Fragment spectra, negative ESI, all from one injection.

spec = Spectrum(Title="F1", PrecursorMz=707.3502, msms=[(309.2075, 999, "C18H29O4-"), (415.1465, 575, "C15H27O13-"), (209.1548, 394, "C13H21O2-"), (59.0138, 321, "C2H3O2-"), (397.1345, 302, "C15H25O12-"), (89.0243, 225, "C3H5O3-"), (251.1647, 203, "C15H23O3-"), (101.0244, 199, "C4H5O3-"), (291.1976, 186, "C18H27O3-"), (71.0138, 185, "C3H3O2-"), (707.3516, 181, "C33H55O16- precursor"), (223.1709, 75, "C14H23O2-"), (113.0244, 72, "C5H5O3-"), (197.1194, 66, "C11H17O3-")])
Result: Ion formula probably C33H55O16-. Estimated probability 0.68. Energy setting: 27.5.

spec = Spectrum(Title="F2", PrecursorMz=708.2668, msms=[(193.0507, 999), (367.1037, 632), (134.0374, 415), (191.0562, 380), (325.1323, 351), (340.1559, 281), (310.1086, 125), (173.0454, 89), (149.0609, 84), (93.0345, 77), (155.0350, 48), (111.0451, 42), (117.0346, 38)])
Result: Formula candidates: C37H42NO13- (100% of fragment height). The first would be C37H43NO13 as [M-H]-. If C37H42NO13-: fragments: 367.1037 C17H19O9-, 340.1559 C20H22NO4-, 310.1086 C18H16NO4-, 193.0507 C10H9O4-, 191.0562 C7H11O6-, 173.0454 C7H9O5-, 155.0350 C7H7O4-, 149.0609 C9H9O2-, 111.0451 C6H7O2-, 93.0345 C6H5O-. Energy setting: 27.5.

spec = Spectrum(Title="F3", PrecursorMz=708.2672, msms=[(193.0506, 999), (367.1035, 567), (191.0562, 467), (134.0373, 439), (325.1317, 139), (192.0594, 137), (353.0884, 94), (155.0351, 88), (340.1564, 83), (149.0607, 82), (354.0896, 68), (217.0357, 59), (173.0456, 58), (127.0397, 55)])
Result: Formula candidates: C37H42NO13- (95% of fragment height). The first would be C37H43NO13 as [M-H]-. If C37H42NO13-: main product ions: 367.1035 C17H19O9-, 353.0884 C16H17O9-, 340.1564 C20H22NO4-, 217.0357 C8H9O7-, 193.0506 C10H9O4-, 191.0562 C7H11O6-, 173.0456 C7H9O5-, 155.0351 C7H7O4-, 149.0607 C9H9O2-, 127.0397 C6H7O3-. Energy setting: 27.5.

spec = Spectrum(Title="F4", PrecursorMz=709.2724, msms=[(439.1612, 999, "C21H27O10-"), (175.0400, 857, "C10H7O3-"), (59.0138, 423, "C2H3O2-"), (213.1132, 143, "C11H17O4-"), (160.0164, 137), (193.0512, 134, "C10H9O4-"), (134.0372, 80), (205.0510, 50, "C11H9O4-"), (149.0608, 45, "C9H9O2-"), (89.0244, 36)])
Result: Ion formula probably C34H45O16-. Estimated probability 0.80. Energy setting: 27.5.

spec = Spectrum(Title="F5", PrecursorMz=709.3662, msms=[(321.1558, 999, "C14H25O8-"), (59.0138, 294, "C2H3O2-"), (89.0244, 289, "C3H5O3-"), (101.0244, 184, "C4H5O3-"), (71.0138, 155, "C3H3O2-"), (119.0349, 149, "C4H7O4-"), (113.0244, 120, "C5H5O3-"), (141.0923, 49, "C8H13O2-")])
Result: Ion formula probably C33H57O16-. Estimated probability 0.51. Energy setting: 27.5.

spec = Spectrum(Title="F6", PrecursorMz=709.3660, msms=[(311.2230, 999, "C18H31O4-"), (171.1026, 619, "C9H15O3-"), (709.3650, 454, "C33H57O16- precursor"), (415.1446, 334, "C15H27O13-"), (59.0139, 205, "C2H3O2-"), (293.2121, 202, "C18H29O3-"), (89.0242, 154, "C3H5O3-"), (397.1342, 141, "C15H25O12-"), (71.0138, 131, "C3H3O2-"), (185.1186, 117, "C10H17O3-"), (139.1130, 110, "C9H15O-"), (201.1133, 109, "C10H17O4-"), (101.0243, 100, "C4H5O3-"), (113.0244, 43, "C5H5O3-")])
Result: Ion formula probably C33H57O16-. Estimated probability 0.56. Energy setting: 27.5.

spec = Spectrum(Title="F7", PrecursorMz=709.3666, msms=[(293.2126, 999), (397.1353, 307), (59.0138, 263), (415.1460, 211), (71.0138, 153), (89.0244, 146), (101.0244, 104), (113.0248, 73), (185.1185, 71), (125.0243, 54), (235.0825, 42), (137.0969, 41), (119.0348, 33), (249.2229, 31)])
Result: By mass alone: 125.0243 C6H5O3-, 113.0248 C5H5O3-, 101.0244 C4H5O3-, 89.0244 C3H5O3-, 71.0138 C3H3O2-, 59.0138 C2H3O2-. Energy setting: 27.5.

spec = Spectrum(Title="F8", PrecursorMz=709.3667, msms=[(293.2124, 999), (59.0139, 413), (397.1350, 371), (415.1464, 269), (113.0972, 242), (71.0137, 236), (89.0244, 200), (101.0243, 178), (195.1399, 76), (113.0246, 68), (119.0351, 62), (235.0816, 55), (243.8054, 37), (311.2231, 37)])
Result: By mass alone: 119.0351 C4H7O4-, 113.0972 C7H13O-, 113.0246 C5H5O3-, 101.0243 C4H5O3-, 89.0244 C3H5O3-, 71.0137 C3H3O2-, 59.0139 C2H3O2-. Commonly read as 89.0244 (lactate), though other structures fit. Energy setting: 27.5.

spec = Spectrum(Title="F9", PrecursorMz=709.3662, msms=[(311.2231, 999, "C18H31O4-"), (709.3674, 357, "C33H57O16- precursor"), (415.1464, 202, "C15H27O13-"), (181.1235, 181, "C11H17O2-"), (59.0138, 123, "C2H3O2-"), (89.0244, 101, "C3H5O3-"), (155.1081, 100, "C9H15O2-"), (397.1346, 92, "C15H25O12-"), (101.0244, 86, "C4H5O3-"), (183.1027, 82, "C10H15O3-"), (293.2122, 74, "C18H29O3-"), (71.0138, 69, "C3H3O2-"), (201.1135, 59, "C10H17O4-"), (113.0244, 51, "C5H5O3-")])
Result: Ion formula probably C33H57O16-. Estimated probability 0.56. Energy setting: 27.5.

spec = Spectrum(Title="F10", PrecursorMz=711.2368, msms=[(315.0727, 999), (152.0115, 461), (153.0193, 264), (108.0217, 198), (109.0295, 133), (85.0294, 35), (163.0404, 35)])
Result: Formula candidates: C29H43O20- (93% of fragment height). The first would be C29H44O20 as [M-H]-. If C29H43O20-: fragments: 315.0727 C13H15O9-, 153.0193 C7H5O4-, 109.0295 C6H5O2-. Energy setting: 27.5.

spec = Spectrum(Title="F11", PrecursorMz=711.2517, msms=[(711.2509, 999, "C33H43O17- precursor"), (195.0665, 781, "C10H11O4-"), (180.0431, 433, "C9H8O4-•"), (265.0719, 430, "C13H13O6-"), (223.0612, 381, "C11H11O5-"), (205.0507, 372, "C11H9O4-"), (191.0354, 323, "C10H7O4-"), (221.0821, 296, "C12H13O4-"), (485.1677, 263, "C22H29O12-"), (206.0584, 239, "C11H10O4-•"), (165.0192, 238, "C8H5O4-"), (225.0767, 174, "C11H13O5-"), (449.1465, 161, "C22H25O10-"), (551.1796, 156, "C26H31O13- (C7H12O4 lost)")])
Result: Ion formula probably C33H43O17-. Estimated probability 0.84. Energy setting: 27.5.

spec = Spectrum(Title="F12", PrecursorMz=711.2880, msms=[(195.0664, 999, "C10H11O4-"), (405.1555, 366, "C21H25O8-"), (441.1764, 291, "C21H29O10-"), (59.0138, 158, "C2H3O2-"), (651.2686, 147, "C32H43O14- (C2H4O2 lost)"), (135.0450, 66, "C8H7O2-"), (96.9603, 41), (136.0530, 37), (177.0563, 37), (101.0243, 35), (119.0505, 33)])
Result: Ion formula probably C34H47O16-. Estimated probability 0.79. Energy setting: 27.5.

spec = Spectrum(Title="F13", PrecursorMz=711.3244, msms=[(711.3245, 999, "C35H51O15- precursor"), (59.0139, 262, "C2H3O2-"), (329.1395, 210, "C19H21O5-"), (505.2803, 183, "C28H41O8-"), (101.0243, 172, "C4H5O3-"), (89.0242, 171, "C3H5O3-"), (343.2276, 171, "C22H31O3-"), (190.0997, 170, "C12H14O2-•"), (71.0139, 155, "C3H3O2-"), (436.2110, 154, "C23H32O8-•"), (113.0243, 89, "C5H5O3-"), (175.0763, 83, "C11H11O2-"), (273.1857, 78, "C18H25O2-"), (188.0843, 67, "C12H12O2-•")])
Result: Likely formula C35H52O15 ([M-H]-, ion C35H51O15-). Estimated probability 0.75. Energy setting: 27.5.

spec = Spectrum(Title="F14", PrecursorMz=711.3240, msms=[(343.2280, 999, "C22H31O3-"), (342.2199, 707, "C22H30O3-•"), (273.1862, 470, "C18H25O2-"), (505.2817, 434, "C28H41O8-"), (711.3263, 338, "C35H51O15- precursor"), (263.1291, 286, "C15H19O4-"), (203.1077, 191, "C13H15O2-"), (219.1390, 189, "C14H19O2-"), (217.1233, 136, "C14H17O2-"), (188.0842, 117, "C12H12O2-•"), (151.0764, 115, "C9H11O2-"), (204.1159, 100, "C13H16O2-•"), (71.0138, 79, "C3H3O2-"), (202.0999, 72)])
Result: Ion formula probably C35H51O15-. Estimated probability 0.81. Energy setting: 27.5.

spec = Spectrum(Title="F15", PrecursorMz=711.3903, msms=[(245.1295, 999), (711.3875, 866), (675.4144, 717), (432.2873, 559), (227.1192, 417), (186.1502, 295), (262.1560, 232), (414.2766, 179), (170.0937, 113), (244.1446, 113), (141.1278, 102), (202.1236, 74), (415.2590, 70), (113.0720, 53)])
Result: Losses from the precursor: HCl to 675.4144. By mass alone: 170.0937 C7H12N3O2-, 113.0720 C5H9N2O-. Energy setting: 27.5.

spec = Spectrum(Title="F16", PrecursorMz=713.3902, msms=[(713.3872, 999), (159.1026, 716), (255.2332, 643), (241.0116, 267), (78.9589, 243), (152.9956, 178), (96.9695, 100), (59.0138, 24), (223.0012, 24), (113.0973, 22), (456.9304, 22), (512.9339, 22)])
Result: Formula candidates: C33H62O14P- (72% of fragment height). The first would be C33H63O14P as [M-H]-. If C33H62O14P-: assigned ions: 255.2332 C16H31O2-, 241.0116 C6H10O8P-, 159.1026 C8H15O3-, 152.9956 C3H6O5P-, 96.9695 H2O4P-, 78.9589 O3P-. Energy setting: 27.5.

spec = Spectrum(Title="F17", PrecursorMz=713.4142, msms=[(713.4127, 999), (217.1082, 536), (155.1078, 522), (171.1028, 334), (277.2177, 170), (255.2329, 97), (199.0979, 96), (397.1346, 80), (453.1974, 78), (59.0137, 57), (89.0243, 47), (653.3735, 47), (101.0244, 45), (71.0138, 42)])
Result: Formula candidates: C37H61O13- (92% of fragment height). By mass alone: 171.1028 C9H15O3-, 155.1078 C9H15O2-, 101.0244 C4H5O3-, 89.0243 C3H5O3-, 71.0138 C3H3O2-, 59.0137 C2H3O2-. Energy setting: 27.5.

spec = Spectrum(Title="F18", PrecursorMz=715.2255, msms=[(715.2256, 999, "C35H39O16- precursor"), (181.0507, 475, "C9H9O4-"), (161.0244, 425, "C9H5O3-"), (163.0401, 235, "C9H7O3-"), (175.0400, 208, "C10H7O3-"), (135.0454, 177, "C8H7O2-"), (165.0557, 175, "C9H9O3-"), (150.0323, 119, "C8H6O3-•"), (151.0403, 113, "C8H7O3-"), (179.0349, 112, "C9H7O4-"), (134.0374, 87, "C8H6O2-•"), (195.0663, 81, "C10H11O4-"), (119.0500, 75, "C8H7O-"), (519.1519, 74, "C25H27O12- (C10H12O4 lost)")])
Result: Likely formula C35H40O16 ([M-H]-, ion C35H39O16-). Estimated probability 0.81. Energy setting: 27.5.
Ranked candidates for C35H40O16 [M-H]-: COC(=O)C1=COC(OC2OC(CO)C(O)C(O)C2O)C(=CCOC(=O)C=Cc2ccc(O)c(OC)c2)C1CC(=O)OCCc1ccc(O)cc1, p=15% | none of these, p=85%

spec = Spectrum(Title="F19", PrecursorMz=715.2467, msms=[(191.0563, 999, "C7H11O6-"), (715.2468, 437, "C32H43O18- precursor"), (179.0350, 163, "C9H7O4-"), (135.0453, 83, "C8H7O2-"), (173.0455, 44, "C7H9O5-"), (161.0245, 36)])
Result: Ion formula probably C32H43O18-. Estimated probability 0.84. Energy setting: 27.5.

spec = Spectrum(Title="F20", PrecursorMz=715.2464, msms=[(191.0563, 999, "C7H11O6-"), (715.2463, 520, "C32H43O18- precursor"), (179.0351, 245, "C9H7O4-"), (135.0453, 108, "C8H7O2-"), (161.0245, 45, "C9H5O3-"), (353.0882, 42, "C16H17O9-"), (173.0448, 33)])
Result: Likely formula C32H44O18 ([M-H]-, ion C32H43O18-). Estimated probability 0.73. Energy setting: 27.5.

spec = Spectrum(Title="F21", PrecursorMz=715.2833, msms=[(59.0138, 999, "C2H3O2-"), (671.2892, 662), (205.1234, 606, "C13H17O2-"), (671.3712, 583), (71.0138, 449, "C3H3O2-"), (89.0244, 444, "C3H5O3-"), (611.3485, 438), (101.0245, 369, "C4H5O3-"), (113.0245, 358, "C5H5O3-"), (629.3588, 305), (161.1337, 227, "C12H17-"), (85.0296, 184, "C4H5O2-"), (99.0089, 170, "C4H3O3-"), (119.0350, 143, "C4H7O4-")])
Result: Ion formula probably C33H47O17-. Estimated probability 0.50. Energy setting: 27.5.

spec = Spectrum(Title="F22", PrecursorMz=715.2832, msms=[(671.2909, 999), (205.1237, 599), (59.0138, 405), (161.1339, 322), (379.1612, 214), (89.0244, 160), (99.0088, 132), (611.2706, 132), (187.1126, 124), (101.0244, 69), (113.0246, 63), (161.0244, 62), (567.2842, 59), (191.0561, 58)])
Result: Formula candidates: C33H47O17- (94% of fragment height); C44H44O7P- (97% of fragment height). If C33H47O17-: main product ions: 671.2909 C32H47O15-, 611.2706 C30H43O13-, 379.1612 C16H27O10-, 205.1237 C13H17O2-, 191.0561 C7H11O6-, 187.1126 C13H15O-, 161.1339 C12H17-, 161.0244 C9H5O3-, 113.0246 C5H5O3-, 101.0244 C4H5O3-, 99.0088 C4H3O3-, 89.0244 C3H5O3-, 59.0138 C2H3O2-. Energy setting: 27.5.

spec = Spectrum(Title="F23", PrecursorMz=715.3558, msms=[(671.3715, 999), (59.0138, 768, "C2H3O2-"), (611.3460, 495, "C32H51O11- (C3H4O4 lost)"), (113.0245, 397, "C5H5O3-"), (71.0138, 392, "C3H3O2-"), (101.0244, 362, "C4H5O3-"), (629.3585, 362), (89.0244, 357, "C3H5O3-"), (119.0349, 144, "C4H7O4-"), (85.0293, 121, "C4H5O2-"), (73.0294, 80, "C3H5O2-"), (205.1232, 61, "C13H17O2-"), (125.0245, 35), (99.0089, 31)])
Result: Likely formula C35H56O15 ([M-H]-, ion C35H55O15-). Estimated probability 0.95. Energy setting: 27.5.

spec = Spectrum(Title="F24", PrecursorMz=715.3556, msms=[(655.3350, 999, "C33H51O13- (C2H4O2 lost)"), (59.0138, 316, "C2H3O2-"), (101.0245, 226, "C4H5O3-"), (89.0244, 218, "C3H5O3-"), (71.0138, 210, "C3H3O2-"), (113.0245, 141, "C5H5O3-"), (119.0349, 91, "C4H7O4-"), (73.0294, 75, "C3H5O2-"), (85.0295, 69, "C4H5O2-"), (161.0456, 40, "C6H9O5-"), (83.0137, 35)])
Result: Likely formula C33H52O13 ([M+CH3COO]-, ion C35H55O15-). Estimated probability 0.77. Energy setting: 27.5.

spec = Spectrum(Title="F25", PrecursorMz=715.3560, msms=[(671.3691, 999), (59.0138, 750, "C2H3O2-"), (113.0244, 425, "C5H5O3-"), (101.0244, 395, "C4H5O3-"), (611.3441, 392, "C32H51O11- (C3H4O4 lost)"), (71.0138, 375, "C3H3O2-"), (89.0243, 358, "C3H5O3-"), (629.3534, 331, "C32H53O12- (C3H2O3 lost)"), (119.0350, 151, "C4H7O4-"), (85.0294, 121, "C4H5O2-"), (599.2615, 39), (75.0661, 37), (375.9070, 37), (132.0079, 35)])
Result: Likely formula C35H56O15 ([M-H]-, ion C35H55O15-). Estimated probability 0.94. Energy setting: 27.5.

spec = Spectrum(Title="F26", PrecursorMz=715.3563, msms=[(59.0138, 999, "C2H3O2-"), (655.3348, 937, "C33H51O13- (C2H4O2 lost)"), (89.0244, 321, "C3H5O3-"), (715.3600, 241, "C35H55O15- precursor"), (71.0138, 222, "C3H3O2-"), (101.0246, 175, "C4H5O3-"), (113.0244, 140, "C5H5O3-"), (119.0353, 109, "C4H7O4-"), (179.0563, 86, "C6H11O6-"), (391.2348, 78, "C19H35O8-"), (85.0296, 70, "C4H5O2-"), (553.2887, 66, "C25H45O13- (C10H10O2 lost)"), (161.0457, 59, "C6H9O5-")])
Result: Ion formula probably C35H55O15-. Estimated probability 0.77. Energy setting: 27.5.

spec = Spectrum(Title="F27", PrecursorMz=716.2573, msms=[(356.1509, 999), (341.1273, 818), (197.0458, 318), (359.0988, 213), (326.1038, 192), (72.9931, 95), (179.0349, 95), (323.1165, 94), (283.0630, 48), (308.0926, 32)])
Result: Formula candidates: C35H42NO15- (100% of fragment height). By mass alone: 72.9931 C2HO3-. Energy setting: 27.5.

spec = Spectrum(Title="F28", PrecursorMz=717.1683, msms=[(127.0400, 999, "C6H7O3-"), (155.0351, 756, "C7H7O4-"), (199.0250, 700, "C8H7O6-"), (363.0724, 477, "C17H15O9-"), (111.0451, 397, "C6H7O2-"), (173.0454, 128, "C7H9O5-"), (163.0403, 108, "C9H7O3-"), (337.0931, 71, "C16H17O8-"), (137.0245, 52, "C7H5O3-"), (93.0344, 44, "C6H5O-")])
Result: Likely formula C33H34O18 ([M-H]-, ion C33H33O18-). Estimated probability 0.85. Energy setting: 27.5.

spec = Spectrum(Title="F29", PrecursorMz=717.1684, msms=[(127.0401, 999, "C6H7O3-"), (155.0350, 753, "C7H7O4-"), (199.0250, 689, "C8H7O6-"), (111.0451, 417, "C6H7O2-"), (363.0730, 416, "C17H15O9-"), (173.0455, 201, "C7H9O5-"), (137.0242, 97, "C7H5O3-"), (163.0402, 97, "C9H7O3-"), (255.1032, 93, "C16H15O3-"), (343.0827, 67, "C18H15O7-"), (337.0940, 49, "C16H17O8-"), (363.1197, 42, "C29H15-"), (353.0882, 41, "C16H17O9-"), (119.0502, 39)])
Result: Likely formula C33H34O18 ([M-H]-, ion C33H33O18-). Estimated probability 0.85. Energy setting: 27.5.

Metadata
Source given for the study: Coptis chinensis
Mass spectrometer: Q Exactive
Study: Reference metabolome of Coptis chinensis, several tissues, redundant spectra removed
